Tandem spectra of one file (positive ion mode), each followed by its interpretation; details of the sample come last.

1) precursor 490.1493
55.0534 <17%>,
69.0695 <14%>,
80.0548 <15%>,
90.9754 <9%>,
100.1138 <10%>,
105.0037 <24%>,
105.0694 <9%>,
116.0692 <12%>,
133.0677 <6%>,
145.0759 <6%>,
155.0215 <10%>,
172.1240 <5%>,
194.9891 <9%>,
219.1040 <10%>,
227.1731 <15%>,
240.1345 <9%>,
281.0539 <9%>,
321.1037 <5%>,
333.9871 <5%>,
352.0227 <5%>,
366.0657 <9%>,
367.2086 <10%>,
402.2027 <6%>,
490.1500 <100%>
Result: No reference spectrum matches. No confident formula. Small ions: 145.0759 C9H9N2+, 105.0694 C8H9+, 69.0695 C5H9+. Retention time: 12.4 min.

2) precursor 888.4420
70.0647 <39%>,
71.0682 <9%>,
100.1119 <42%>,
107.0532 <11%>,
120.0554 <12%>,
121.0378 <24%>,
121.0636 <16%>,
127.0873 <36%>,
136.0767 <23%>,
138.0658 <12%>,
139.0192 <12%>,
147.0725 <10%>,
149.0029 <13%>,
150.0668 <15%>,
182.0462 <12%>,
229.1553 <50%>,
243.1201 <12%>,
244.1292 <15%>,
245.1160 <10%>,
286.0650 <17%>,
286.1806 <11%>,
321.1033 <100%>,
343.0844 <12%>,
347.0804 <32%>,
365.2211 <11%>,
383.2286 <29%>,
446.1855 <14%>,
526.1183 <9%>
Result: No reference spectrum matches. No confident formula. Small ions: 138.0658 C6H8N3O+, 127.0873 C6H11N2O+, 120.0554 C6H6N3+, 100.1119 C6H14N+, 70.0647 C4H8N+. Often a marker: 70.0647 (proline immonium); isomers are possible. Retention time: 12.4 min.

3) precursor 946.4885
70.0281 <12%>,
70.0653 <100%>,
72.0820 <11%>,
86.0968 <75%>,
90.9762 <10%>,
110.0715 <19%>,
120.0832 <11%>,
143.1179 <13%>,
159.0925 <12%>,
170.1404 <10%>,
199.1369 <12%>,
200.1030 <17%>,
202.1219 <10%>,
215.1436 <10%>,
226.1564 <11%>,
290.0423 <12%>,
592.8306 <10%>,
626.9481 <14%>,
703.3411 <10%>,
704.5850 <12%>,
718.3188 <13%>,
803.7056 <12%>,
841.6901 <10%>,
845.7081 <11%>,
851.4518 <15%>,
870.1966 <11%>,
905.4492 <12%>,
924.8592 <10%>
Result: Likely formula C44H67N9O14 ([M+H]+, ion C44H68N9O14+). Retention time: 12.5 min.
Peaks: m/z 905.4492 C41H63N9O14+• | m/z 851.4518 C39H63N8O13+ | m/z 215.1436 C15H19O+ | m/z 200.1030 C8H14N3O3+ | m/z 170.1404 C7H16N5+ | m/z 159.0925 C10H11N2+ | m/z 143.1179 C7H15N2O+ | m/z 110.0715 C5H8N3+ | m/z 86.0968 C5H12N+ | m/z 70.0653 C4H8N+ | m/z 70.0281 C3H4NO+
Chance of each structure for C44H67N9O14 [M+H]+: CC(C)CC(NC(=O)C(N)Cc1ccc(O)cc1)C(=O)NC(CCC(=O)O)C(=O)N1CCCC1C(=O)NCC(=O)N1CCCC1C(=O)NC(C(=O)NC(C(=O)NC(C)C(=O)O)C(C)O)C(C)C: 43% | not listed: 57%

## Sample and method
Source: Pseudomonas aeruginosa
Mass spectrometer: timsTOF Pro
Run details: material: bacterial cell pellet; time: grown to OD600 about 2; extract: methanol; medium: LB medium; strain: isolate CH4528; method: reversed-phase C18 LC-MS, ESI positive, timsTOF Pro
Project: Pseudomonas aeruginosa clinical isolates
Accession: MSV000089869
